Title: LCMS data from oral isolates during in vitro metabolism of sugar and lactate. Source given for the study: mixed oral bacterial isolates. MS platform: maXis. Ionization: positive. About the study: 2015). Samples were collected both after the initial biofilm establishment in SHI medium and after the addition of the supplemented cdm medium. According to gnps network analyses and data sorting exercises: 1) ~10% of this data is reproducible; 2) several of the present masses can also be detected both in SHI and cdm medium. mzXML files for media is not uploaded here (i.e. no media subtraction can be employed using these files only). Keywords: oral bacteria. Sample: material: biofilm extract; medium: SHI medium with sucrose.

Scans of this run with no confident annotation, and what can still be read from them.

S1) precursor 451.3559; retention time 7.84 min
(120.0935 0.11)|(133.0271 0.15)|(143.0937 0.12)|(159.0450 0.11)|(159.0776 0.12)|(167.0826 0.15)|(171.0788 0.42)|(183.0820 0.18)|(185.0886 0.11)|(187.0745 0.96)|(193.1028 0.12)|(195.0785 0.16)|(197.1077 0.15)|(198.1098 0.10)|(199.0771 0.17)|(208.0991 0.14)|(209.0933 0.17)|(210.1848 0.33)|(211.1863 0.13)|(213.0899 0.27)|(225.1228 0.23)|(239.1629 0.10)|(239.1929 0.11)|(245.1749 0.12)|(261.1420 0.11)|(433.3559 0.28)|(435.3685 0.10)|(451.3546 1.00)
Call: Ranked ion formulas (unconfirmed): C26H47N2O4+, score 0.37.

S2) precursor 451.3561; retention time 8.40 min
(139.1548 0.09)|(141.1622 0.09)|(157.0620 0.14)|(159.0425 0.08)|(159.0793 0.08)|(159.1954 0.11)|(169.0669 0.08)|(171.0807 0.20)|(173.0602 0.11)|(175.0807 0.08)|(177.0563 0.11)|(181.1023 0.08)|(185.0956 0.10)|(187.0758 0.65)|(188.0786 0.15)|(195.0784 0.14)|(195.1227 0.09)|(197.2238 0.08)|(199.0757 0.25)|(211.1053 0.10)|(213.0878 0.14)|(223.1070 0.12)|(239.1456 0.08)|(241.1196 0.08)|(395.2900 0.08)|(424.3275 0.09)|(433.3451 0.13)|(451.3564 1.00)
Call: Precursor loses H2O to 433.3451, C4H8 to 395.2900. By mass alone: 141.1622 C10H21+.

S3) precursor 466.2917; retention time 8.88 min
(96.0830 0.11)|(149.1414 0.08)|(155.0815 0.09) (C5H16O3P+)|(164.9397 0.09)|(187.0925 0.13)|(216.0702 0.11)|(225.0413 0.09)|(234.2314 0.12)|(243.8786 0.07)|(251.1968 0.07)|(282.0620 0.08)|(294.2802 0.15) (C19H36NO+ (loss of C3H9O6P))|(294.3177 0.10) (C20H40N+ (loss of C2H5O7P))|(295.0241 0.10)|(311.7915 0.09)|(325.2734 1.00) (C20H37O3+ (loss of C2H8NO4P))|(325.3367 0.11)|(326.2759 0.22)|(327.2792 0.07)|(335.9526 0.08)|(376.7787 0.12)|(396.1205 0.08)|(401.7585 0.07)|(402.8150 0.09)|(405.2523 0.08)|(424.2539 0.10)|(427.8071 0.08)|(464.3037 0.11)
Call: Likely formula C22H44NO7P ([M+H]+, ion C22H45NO7P+). Class: Glycerophospholipids. Confidence 0.75.

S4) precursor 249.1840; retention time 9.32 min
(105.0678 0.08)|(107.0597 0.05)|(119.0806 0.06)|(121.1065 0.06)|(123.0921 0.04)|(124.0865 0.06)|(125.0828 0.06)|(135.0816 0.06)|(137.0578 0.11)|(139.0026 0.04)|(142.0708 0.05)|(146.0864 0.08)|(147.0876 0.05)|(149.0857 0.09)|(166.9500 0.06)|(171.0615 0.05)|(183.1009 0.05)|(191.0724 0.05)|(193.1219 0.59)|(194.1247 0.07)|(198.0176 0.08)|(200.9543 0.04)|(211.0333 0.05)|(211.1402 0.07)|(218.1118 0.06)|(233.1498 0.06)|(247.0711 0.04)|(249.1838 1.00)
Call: Precursor loses C4H8 to 193.1219. Ranked ion formulas (unconfirmed): C16H25O2+, score 0.20.

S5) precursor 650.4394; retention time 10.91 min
(125.0028 0.13)|(149.1270 0.07)|(164.9271 0.11)|(177.1094 0.11)|(181.1105 0.12)|(184.0713 1.00) (C5H15NO4P+)|(196.9393 0.10)|(260.0319 0.10)|(260.1537 0.08)|(264.2674 0.14) (C18H34N+)|(291.2296 0.08) (C19H31O2+)|(301.2057 0.09)|(318.2092 0.13)|(348.1100 0.10)|(380.0892 0.08)|(380.3256 0.07) (C20H47NO3P+)|(505.2570 0.12)|(508.4747 0.08) (C32H62NO3+ (loss of CH3O6P))|(541.1448 0.09)|(575.4088 0.07) (C31H60O7P+ (loss of C2H5NO2))|(602.2505 0.11)|(603.2657 0.08)|(609.9731 0.08)|(628.8864 0.09)|(632.3807 0.08)|(647.2335 0.09)|(647.4712 0.09)|(650.4362 0.26) (precursor)
Call: Tentatively the lipid PC 25:1;O (C33H64NO9P, [M+H]+). Confidence 0.58.

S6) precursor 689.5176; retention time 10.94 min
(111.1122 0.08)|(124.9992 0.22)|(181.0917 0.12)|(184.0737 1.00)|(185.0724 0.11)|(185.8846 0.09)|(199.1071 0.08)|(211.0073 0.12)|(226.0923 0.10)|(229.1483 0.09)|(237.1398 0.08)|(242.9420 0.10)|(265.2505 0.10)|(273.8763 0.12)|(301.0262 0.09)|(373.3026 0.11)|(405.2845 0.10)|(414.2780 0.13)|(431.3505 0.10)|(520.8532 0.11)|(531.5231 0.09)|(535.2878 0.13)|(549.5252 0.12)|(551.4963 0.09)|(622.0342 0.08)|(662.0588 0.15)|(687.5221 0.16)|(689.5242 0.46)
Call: Ranked ion formulas (unconfirmed): C37H73N2O7S+, score 0.10.

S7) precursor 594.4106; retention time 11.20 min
(111.0808 0.11) (C7H11O+)|(148.0561 0.16)|(155.1089 0.22)|(156.0536 0.14)|(173.1007 0.13)|(198.1464 0.26) (C11H20NO2+)|(222.1080 0.12)|(229.1455 0.11)|(245.9570 0.13)|(271.9751 0.11)|(282.2769 0.11) (C18H36NO+)|(289.0424 0.12)|(299.2150 0.10)|(310.3133 0.13) (C20H40NO+)|(325.0254 0.12)|(355.0765 0.14)|(453.3942 1.00) (C28H53O4+ (loss of C2H8NO4P))|(453.5265 0.12)|(454.3985 0.50)|(459.3361 0.11)|(481.7614 0.11)|(536.2565 0.21)|(550.2791 0.11)|(576.3962 0.44) (C30H59NO7P+ (loss of H2O))|(577.3890 0.16) (C30H58O8P+ (loss of NH3))|(577.4947 0.11)|(592.3983 0.11)|(594.4144 0.25) (precursor)
Call: Best ion formula, uncertain: C30H61NO8P+. Confidence 0.58.

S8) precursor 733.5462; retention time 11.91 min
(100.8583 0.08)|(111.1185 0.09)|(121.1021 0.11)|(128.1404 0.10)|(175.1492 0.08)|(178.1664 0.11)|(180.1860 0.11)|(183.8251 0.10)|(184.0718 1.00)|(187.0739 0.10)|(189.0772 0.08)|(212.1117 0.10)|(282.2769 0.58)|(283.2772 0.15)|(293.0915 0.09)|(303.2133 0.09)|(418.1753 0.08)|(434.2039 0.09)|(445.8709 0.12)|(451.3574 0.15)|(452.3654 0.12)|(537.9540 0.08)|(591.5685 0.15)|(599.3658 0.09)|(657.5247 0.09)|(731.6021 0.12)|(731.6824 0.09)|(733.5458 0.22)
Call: By mass alone: 121.1021 C9H13+, 111.1185 C8H15+.

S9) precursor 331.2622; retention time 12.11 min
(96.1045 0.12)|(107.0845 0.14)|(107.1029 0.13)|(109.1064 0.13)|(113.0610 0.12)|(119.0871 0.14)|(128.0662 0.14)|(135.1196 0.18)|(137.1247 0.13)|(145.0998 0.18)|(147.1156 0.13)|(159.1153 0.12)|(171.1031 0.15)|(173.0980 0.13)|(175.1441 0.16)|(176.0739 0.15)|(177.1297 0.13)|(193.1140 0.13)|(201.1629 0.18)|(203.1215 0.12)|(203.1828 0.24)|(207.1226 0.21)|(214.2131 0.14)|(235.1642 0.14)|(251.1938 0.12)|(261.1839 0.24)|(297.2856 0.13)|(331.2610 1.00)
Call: Best ion formula, uncertain: C22H35O2+. Some main peaks are unassigned, so the spectrum may be mixed.

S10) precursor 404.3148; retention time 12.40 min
(98.9806 0.08)|(103.0562 0.09)|(117.9574 0.13)|(120.0792 0.79) (C8H10N+)|(135.1139 0.11)|(149.0589 0.13) (C9H9O2+)|(149.0759 0.09)|(157.0085 0.10)|(166.0859 1.00) (C9H12NO2+)|(167.0928 0.32)|(182.0853 0.12)|(184.0651 0.10)|(193.0863 0.09) (C11H13O3+)|(196.0336 0.11)|(317.9787 0.13)|(328.2585 0.13)|(331.0810 0.09)|(345.0199 0.09)|(368.8149 0.11)|(378.3664 0.09)|(384.3273 0.11)|(384.3640 0.12)|(385.2257 0.10)|(385.3350 0.08)|(385.8346 0.10)|(386.3776 0.08)|(402.1093 0.10)|(402.3685 0.09)
Call: [M+H]+ of C25H41NO3; probably Phe-C16:0, CCCCCCCCCCCCCCCC(=O)NC(Cc1ccccc1)C(=O)O or a near isomer. Class: Carboxylic acids and derivatives. Confidence 0.75.
Chance of each structure for C25H41NO3 [M+H]+: Phe-C16:0, CCCCCCCCCCCCCCCC(=O)NC(Cc1ccccc1)C(=O)O (0.43) | other (0.57)

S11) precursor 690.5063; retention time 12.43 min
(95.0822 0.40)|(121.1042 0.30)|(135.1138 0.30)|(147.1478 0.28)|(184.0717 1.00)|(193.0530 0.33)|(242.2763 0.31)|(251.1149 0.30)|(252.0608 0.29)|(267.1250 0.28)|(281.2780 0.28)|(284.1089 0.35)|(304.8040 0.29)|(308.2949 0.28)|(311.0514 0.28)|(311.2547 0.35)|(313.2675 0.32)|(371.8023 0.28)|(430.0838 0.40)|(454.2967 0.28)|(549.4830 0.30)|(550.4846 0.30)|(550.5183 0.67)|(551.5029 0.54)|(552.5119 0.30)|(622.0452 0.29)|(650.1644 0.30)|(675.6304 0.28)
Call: Best ion formula, uncertain: C37H73NO8P+.

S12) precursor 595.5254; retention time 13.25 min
(109.1045 0.12)|(123.1161 0.08) (C9H15+)|(139.1157 0.09)|(149.1313 0.08) (C11H17+)|(239.2339 0.07) (C16H31O+)|(247.2361 0.08)|(257.2420 0.08)|(265.2563 0.09)|(266.2514 0.09)|(282.2716 0.07)|(299.0593 0.16)|(300.0572 0.07)|(310.3069 0.09)|(313.2729 1.00) (C19H37O3+)|(313.3203 0.12)|(314.2759 0.21)|(315.2800 0.08)|(320.1120 0.06)|(327.3383 0.09)|(328.1606 0.06)|(339.2864 0.85) (C21H39O3+)|(340.2906 0.18)|(356.0634 0.12)|(357.0697 0.08)|(577.5155 0.65) (C37H69O4+ (loss of H2O))|(578.5178 0.28)|(593.5996 0.10)|(595.5222 0.28) (precursor)
Call: Best ion formula, uncertain: C37H71O5+. A better scan would help confirm this. Confidence 0.64.

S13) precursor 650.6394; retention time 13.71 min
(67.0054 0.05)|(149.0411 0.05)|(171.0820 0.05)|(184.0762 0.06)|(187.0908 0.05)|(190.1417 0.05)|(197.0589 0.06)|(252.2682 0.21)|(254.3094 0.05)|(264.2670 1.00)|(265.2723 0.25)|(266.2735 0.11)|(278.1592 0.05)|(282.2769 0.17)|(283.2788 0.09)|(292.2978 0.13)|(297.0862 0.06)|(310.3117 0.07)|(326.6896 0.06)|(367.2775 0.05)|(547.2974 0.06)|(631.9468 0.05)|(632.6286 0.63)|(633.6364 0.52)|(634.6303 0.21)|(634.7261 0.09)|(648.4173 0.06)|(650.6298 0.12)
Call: Precursor loses H2O to 632.6286. Ranked ion formulas (unconfirmed): C42H84NO3+, score 0.73. The first would be C42H83NO3 as [M+H]+. If C42H84NO3+: peaks explained: 632.6286 C42H82NO2+, 310.3117 C20H40NO+, 292.2978 C20H38N+, 282.2769 C18H36NO+, 264.2670 C18H34N+, 252.2682 C17H34N+, 190.1417 C9H20NO3+. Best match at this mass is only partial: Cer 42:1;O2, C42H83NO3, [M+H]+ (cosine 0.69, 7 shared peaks).

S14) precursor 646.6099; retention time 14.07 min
(181.8411 0.08)|(187.1466 0.08) (C14H19+)|(197.1090 0.10)|(250.2521 0.11) (C17H32N+)|(252.2679 0.13) (C17H34N+)|(264.2679 1.00) (C18H34N+)|(265.2679 0.16)|(282.2769 0.36) (C18H36NO+)|(292.2978 0.08) (C20H38N+)|(323.2851 0.07)|(359.9315 0.08)|(368.3801 0.13)|(448.3222 0.08)|(479.2285 0.09)|(480.2322 0.10)|(535.2988 0.16)|(536.3004 0.11)|(567.3677 0.07)|(587.2985 0.09)|(591.4506 0.07)|(602.6053 0.09)|(614.6229 0.08)|(628.5965 0.11) (C42H78NO2+ (loss of H2O))|(632.6288 0.69)|(632.7258 0.10)|(644.3929 0.10)|(644.5876 0.11)|(646.6044 0.13) (precursor)
Call: Probably Cer 42:3;O2, C42H79NO3, as [M+H]+. Confidence 0.75.

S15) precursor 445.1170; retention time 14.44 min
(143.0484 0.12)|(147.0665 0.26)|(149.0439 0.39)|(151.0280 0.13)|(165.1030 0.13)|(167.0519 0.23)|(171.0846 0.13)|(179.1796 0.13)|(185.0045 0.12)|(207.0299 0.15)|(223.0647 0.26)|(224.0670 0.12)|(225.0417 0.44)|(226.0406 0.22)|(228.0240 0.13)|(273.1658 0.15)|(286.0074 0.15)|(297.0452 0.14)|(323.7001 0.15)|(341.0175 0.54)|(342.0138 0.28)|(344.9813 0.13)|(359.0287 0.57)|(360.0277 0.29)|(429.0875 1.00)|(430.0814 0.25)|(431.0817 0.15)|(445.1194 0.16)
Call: Reads as siloxane background ion. A better scan would help confirm this. Confidence 0.79.

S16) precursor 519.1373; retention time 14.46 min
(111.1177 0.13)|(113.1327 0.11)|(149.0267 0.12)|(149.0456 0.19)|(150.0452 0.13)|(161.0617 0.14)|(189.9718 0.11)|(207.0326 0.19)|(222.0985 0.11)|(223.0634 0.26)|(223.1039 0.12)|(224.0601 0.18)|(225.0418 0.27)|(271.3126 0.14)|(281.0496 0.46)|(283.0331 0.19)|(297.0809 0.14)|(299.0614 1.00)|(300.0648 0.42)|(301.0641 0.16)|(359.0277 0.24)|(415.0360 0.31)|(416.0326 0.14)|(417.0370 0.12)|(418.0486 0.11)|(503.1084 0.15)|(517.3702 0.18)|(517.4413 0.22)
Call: By mass alone: 113.1327 C8H17+, 111.1177 C8H15+.
